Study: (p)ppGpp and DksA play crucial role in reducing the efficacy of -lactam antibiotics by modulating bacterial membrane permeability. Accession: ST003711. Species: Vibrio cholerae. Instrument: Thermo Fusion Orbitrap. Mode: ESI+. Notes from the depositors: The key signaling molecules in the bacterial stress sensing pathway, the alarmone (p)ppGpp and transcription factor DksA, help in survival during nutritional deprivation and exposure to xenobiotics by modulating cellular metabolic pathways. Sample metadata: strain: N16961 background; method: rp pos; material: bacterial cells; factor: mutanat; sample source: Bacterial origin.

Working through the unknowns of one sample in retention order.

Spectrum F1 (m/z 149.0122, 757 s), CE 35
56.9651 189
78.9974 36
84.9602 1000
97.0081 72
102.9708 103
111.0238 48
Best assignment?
Reads as calcium adduct ion (CaC3H9O4+). The spectrum may be mixed.

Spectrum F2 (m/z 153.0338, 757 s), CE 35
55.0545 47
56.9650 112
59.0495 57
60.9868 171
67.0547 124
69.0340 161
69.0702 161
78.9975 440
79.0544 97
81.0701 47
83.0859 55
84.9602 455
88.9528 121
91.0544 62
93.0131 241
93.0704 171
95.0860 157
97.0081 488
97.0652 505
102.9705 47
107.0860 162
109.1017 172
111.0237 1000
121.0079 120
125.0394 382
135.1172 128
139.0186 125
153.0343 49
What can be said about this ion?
Neutral losses: CO to 125.0394, C2H2O to 111.0237. By mass alone: 91.0544 C7H7+, 79.0544 C6H7+, 59.0495 C3H7O+. The spectrum may be mixed.

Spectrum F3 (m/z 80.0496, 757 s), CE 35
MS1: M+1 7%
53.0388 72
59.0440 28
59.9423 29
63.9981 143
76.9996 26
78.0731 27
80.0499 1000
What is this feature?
Best ion formula, uncertain: C5H6N+.
